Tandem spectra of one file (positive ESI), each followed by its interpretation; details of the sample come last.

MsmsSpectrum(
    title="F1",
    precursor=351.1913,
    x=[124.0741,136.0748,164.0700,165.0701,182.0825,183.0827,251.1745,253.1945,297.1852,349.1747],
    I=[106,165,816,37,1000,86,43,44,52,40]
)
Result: Likely formula C18H26N2O5 ([M+H]+, ion C18H27N2O5+). A better scan would help confirm this. RT 3.5 min.
Assigned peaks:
- 251.1745 C14H23N2O2+
- 182.0825 C12H10N2+•
- 164.0700 C9H10NO2+
- 136.0748 C8H10NO+

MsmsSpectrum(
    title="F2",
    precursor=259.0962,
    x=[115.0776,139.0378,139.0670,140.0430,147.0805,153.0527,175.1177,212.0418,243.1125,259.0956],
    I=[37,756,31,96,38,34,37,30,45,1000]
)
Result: Likely formula C15H14O4 ([M+H]+, ion C15H15O4+). RT 3.5 min.
Assigned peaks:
- 259.0956 C15H15O4+ precursor
- 147.0805 C10H11O+
- 139.0378 C7H7O3+

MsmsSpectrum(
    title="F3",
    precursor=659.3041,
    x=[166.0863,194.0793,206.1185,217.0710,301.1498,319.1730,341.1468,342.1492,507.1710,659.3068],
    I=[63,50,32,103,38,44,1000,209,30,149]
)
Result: Likely formula C17H22N2O4 ([2M+Na]+, ion C34H44N4NaO8+). Another ion of the same compound would help confirm this. RT 3.5 min.
Assigned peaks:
- 659.3068 C34H44N4NaO8+ precursor
- 341.1468 C17H22N2NaO4+
- 217.0710 C10H9N4O2+
- 166.0863 C9H12NO2+

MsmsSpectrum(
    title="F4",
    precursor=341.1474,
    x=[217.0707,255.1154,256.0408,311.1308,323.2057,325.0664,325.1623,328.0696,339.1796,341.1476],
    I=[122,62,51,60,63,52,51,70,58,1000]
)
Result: Ion formula probably C17H22N2NaO4+. A better scan would help confirm this. RT 3.6 min.

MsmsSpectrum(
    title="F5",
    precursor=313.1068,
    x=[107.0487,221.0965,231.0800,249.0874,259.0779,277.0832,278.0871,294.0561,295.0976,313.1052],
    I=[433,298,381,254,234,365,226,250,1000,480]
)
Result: Ion formula probably C18H17O5+. Some main peaks are unassigned, so the spectrum may be mixed. RT 3.6 min.

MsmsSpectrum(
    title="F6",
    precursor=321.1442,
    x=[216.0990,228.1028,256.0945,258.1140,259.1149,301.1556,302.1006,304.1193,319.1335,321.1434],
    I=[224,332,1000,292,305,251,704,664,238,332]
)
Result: Ion formula probably C16H21N2O5+. A better scan would help confirm this. RT 3.6 min.

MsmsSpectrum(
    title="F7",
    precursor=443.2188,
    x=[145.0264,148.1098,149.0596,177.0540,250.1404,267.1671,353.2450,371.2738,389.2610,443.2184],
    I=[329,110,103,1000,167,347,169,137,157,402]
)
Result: Ion formula probably C24H31N2O6+. A better scan would help confirm this. RT 3.7 min.
Assigned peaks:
- 443.2184 C24H31N2O6+ precursor
- 177.0540 C10H9O3+
- 149.0596 C9H9O2+

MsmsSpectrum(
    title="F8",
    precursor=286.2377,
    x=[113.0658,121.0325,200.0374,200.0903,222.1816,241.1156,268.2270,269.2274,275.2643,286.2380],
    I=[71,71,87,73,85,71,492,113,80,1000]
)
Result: Ion formula probably C16H32NO3+. RT 3.7 min.

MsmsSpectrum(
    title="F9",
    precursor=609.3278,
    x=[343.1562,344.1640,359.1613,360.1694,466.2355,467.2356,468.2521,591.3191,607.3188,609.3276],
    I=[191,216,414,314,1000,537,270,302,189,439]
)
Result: Likely formula C33H44N4O7 ([M+H]+, ion C33H45N4O7+). A better scan would help confirm this. RT 3.7 min.
Assigned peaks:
- 609.3276 C33H45N4O7+ precursor
- 468.2521 C31H34NO3+
- 466.2355 C31H32NO3+
- 360.1694 C22H22N3O2+
- 359.1613 C22H21N3O2+•
- 344.1640 C23H22NO2+
- 343.1562 C23H21NO2+•

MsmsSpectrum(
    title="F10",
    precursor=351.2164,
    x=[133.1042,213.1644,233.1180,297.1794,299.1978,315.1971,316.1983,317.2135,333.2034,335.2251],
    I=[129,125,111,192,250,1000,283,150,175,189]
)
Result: Composition C20H31O5+; not identified further. RT 3.7 min.

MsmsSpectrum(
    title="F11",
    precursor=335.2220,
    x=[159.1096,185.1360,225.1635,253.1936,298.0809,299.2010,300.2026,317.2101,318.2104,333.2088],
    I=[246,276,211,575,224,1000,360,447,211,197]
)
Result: Composition C20H31O4+; not identified further. Some main peaks are unassigned, so the spectrum may be mixed. RT 3.7 min.

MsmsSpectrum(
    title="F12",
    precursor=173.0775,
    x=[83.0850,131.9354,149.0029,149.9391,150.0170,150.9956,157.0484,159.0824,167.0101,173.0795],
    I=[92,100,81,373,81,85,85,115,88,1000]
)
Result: No confident formula. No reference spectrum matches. RT 3.7 min.

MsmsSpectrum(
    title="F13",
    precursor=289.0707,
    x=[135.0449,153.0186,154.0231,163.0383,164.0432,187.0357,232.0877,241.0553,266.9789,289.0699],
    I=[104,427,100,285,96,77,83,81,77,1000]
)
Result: [M+H]+ of C15H12O6; a weak lead is Eriodictyol, O=C1CC(c2ccc(O)c(O)c2)Oc2cc(O)cc(O)c21 or something close to it. RT 3.7 min.

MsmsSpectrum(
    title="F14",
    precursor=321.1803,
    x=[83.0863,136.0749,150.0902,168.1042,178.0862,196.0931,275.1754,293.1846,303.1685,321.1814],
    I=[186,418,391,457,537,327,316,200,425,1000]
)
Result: Likely formula C17H24N2O4 ([M+H]+, ion C17H25N2O4+). RT 3.7 min.
Assigned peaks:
- 321.1814 C17H25N2O4+ precursor
- 303.1685 C17H23N2O3+ loss of H2O
- 293.1846 C16H25N2O3+ loss of CO
- 275.1754 C16H23N2O2+ loss of CH2O2
- 178.0862 C10H12NO2+
- 150.0902 C9H12NO+
- 136.0749 C8H10NO+

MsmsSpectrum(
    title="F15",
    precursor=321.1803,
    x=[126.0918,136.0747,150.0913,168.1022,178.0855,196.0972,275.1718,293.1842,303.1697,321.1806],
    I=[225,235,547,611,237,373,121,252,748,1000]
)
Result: Likely formula C17H24N2O4 ([M+H]+, ion C17H25N2O4+). RT 3.8 min.
Assigned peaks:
- 321.1806 C17H25N2O4+ precursor
- 303.1697 C17H23N2O3+ loss of H2O
- 293.1842 C16H25N2O3+ loss of CO
- 178.0855 C10H12NO2+
- 168.1022 C9H14NO2+
- 150.0913 C9H12NO+
- 136.0747 C8H10NO+
- 126.0918 C7H12NO+

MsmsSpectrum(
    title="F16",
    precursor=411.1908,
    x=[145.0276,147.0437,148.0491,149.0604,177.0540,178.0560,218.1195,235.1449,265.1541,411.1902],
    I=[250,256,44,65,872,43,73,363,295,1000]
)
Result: Likely COc1cc(C=CC(=O)NCCCCNC(=O)C=Cc2ccc(O)cc2)ccc1O (C23H26N2O5, [M+H]+). RT 3.8 min.
Ranked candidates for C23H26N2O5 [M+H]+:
- COc1cc(C=CC(=O)NCCCCNC(=O)C=Cc2ccc(O)cc2)ccc1O (71%)
- Coumaroyl feruloylputrescine, COc1cc(C=CC(=O)N(CCCCN)C(=O)C=Cc2ccc(O)cc2)ccc1O (4%)
- none of these (25%)
Assigned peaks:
- 411.1902 C23H27N2O5+ precursor
- 265.1541 C14H21N2O3+
- 177.0540 C10H9O3+ feruloyl acylium
- 147.0437 C9H7O2+ coumaroyl acylium
- 145.0276 C9H5O2+

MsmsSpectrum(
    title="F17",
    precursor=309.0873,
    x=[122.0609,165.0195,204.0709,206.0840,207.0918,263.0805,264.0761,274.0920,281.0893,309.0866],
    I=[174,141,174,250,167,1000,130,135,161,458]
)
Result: Likely Flazin, O=C(O)c1cc2c([nH]c3ccccc32)c(-c2ccc(CO)o2)n1 (C17H12N2O4, [M+H]+). A better scan would help confirm this. RT 3.9 min.
Ranked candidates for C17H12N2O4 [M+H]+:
- Flazin, O=C(O)c1cc2c([nH]c3ccccc32)c(-c2ccc(CO)o2)n1 (76%)
- none of these (24%)
Assigned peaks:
- 309.0866 C17H13N2O4+ precursor
- 263.0805 C16H11N2O2+ loss of CH2O2
- 207.0918 C14H11N2+
- 206.0840 C14H10N2+•

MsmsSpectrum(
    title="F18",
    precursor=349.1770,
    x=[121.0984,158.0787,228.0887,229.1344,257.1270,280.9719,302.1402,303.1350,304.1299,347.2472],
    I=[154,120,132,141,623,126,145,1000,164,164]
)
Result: Losses from the precursor: C2H6O to 303.1350. No confident formula. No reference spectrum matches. RT 3.9 min.

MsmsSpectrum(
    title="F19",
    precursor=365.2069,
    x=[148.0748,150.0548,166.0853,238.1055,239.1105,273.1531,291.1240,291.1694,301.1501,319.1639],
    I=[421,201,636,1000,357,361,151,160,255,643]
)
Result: Ion formula probably C19H29N2O5+. RT 3.9 min.

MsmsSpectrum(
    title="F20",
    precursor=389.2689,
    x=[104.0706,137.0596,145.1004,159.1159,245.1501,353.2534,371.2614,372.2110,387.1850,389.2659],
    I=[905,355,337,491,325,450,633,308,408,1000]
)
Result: Ion formula probably C24H37O4+. Some main peaks are unassigned, so the spectrum may be mixed. RT 4.0 min.

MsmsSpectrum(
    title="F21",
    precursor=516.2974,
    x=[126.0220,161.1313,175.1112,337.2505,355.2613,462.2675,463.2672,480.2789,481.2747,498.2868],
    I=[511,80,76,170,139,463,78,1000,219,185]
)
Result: Composition C26H46NO7S+; not identified further. RT 4.0 min.

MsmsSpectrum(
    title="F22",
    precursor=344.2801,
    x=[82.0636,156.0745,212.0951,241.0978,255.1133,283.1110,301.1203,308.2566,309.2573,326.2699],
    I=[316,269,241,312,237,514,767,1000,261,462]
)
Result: Composition C19H38NO4+; not identified further. A better scan would help confirm this. Some main peaks are unassigned, so the spectrum may be mixed. RT 4.0 min.

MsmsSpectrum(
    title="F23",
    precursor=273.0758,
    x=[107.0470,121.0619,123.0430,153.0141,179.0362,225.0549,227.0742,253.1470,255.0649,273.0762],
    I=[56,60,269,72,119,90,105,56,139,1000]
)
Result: Composition C15H13O5+; not identified further. RT 4.1 min.

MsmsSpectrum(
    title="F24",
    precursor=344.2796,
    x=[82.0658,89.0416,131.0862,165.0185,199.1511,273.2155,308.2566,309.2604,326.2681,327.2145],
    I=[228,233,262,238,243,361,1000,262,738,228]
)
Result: Composition C19H38NO4+; not identified further. Some main peaks are unassigned, so the spectrum may be mixed. RT 4.1 min.

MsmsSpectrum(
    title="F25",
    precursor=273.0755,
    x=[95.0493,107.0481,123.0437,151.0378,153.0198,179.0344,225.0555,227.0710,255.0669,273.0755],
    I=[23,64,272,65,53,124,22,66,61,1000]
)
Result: Composition C15H13O5+; not identified further. A better scan would help confirm this. RT 4.1 min.
Assigned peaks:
- 273.0755 C15H13O5+ precursor
- 151.0378 C8H7O3+
- 123.0437 C7H7O2+
- 107.0481 C7H7O+
- 95.0493 C6H7O+

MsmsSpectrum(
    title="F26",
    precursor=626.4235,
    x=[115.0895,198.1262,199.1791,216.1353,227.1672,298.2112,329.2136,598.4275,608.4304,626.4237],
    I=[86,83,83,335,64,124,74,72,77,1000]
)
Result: Losses from the precursor: CO to 598.4275. No confident formula. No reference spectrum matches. RT 4.1 min.

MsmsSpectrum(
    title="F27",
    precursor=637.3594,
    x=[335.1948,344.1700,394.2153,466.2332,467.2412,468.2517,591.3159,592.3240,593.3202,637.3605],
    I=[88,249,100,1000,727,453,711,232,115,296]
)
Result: Ion formula probably C35H49N4O7+. RT 4.1 min.
Assigned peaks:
- 637.3605 C35H49N4O7+ precursor
- 591.3159 C33H43N4O6+ loss of C2H6O
- 467.2412 C28H35O6+
- 344.1700 C16H26NO7+
- 335.1948 C18H27N2O4+

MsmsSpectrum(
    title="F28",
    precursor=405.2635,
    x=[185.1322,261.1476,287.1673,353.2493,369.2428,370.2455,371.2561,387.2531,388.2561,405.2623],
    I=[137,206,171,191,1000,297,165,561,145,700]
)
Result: Likely formula C24H36O5 ([M+H]+, ion C24H37O5+). RT 4.2 min.

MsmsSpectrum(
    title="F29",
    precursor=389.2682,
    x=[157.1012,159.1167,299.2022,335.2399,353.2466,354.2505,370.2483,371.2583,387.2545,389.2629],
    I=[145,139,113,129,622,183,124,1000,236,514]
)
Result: Losses from the precursor: 2 H2O to 353.2466. Fragments with one fitting formula: 159.1167 C12H15+, 157.1012 C12H13+. No confident formula. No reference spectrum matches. RT 4.2 min.

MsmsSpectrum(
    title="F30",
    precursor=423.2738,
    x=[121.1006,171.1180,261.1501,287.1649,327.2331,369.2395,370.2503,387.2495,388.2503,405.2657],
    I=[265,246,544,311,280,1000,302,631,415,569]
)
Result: Likely formula C24H38O6 ([M+H]+, ion C24H39O6+). RT 4.2 min.

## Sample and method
Source: Mus musculus
Mass spectrometer: maXis
Data set: CalTech murine model autism study
Repository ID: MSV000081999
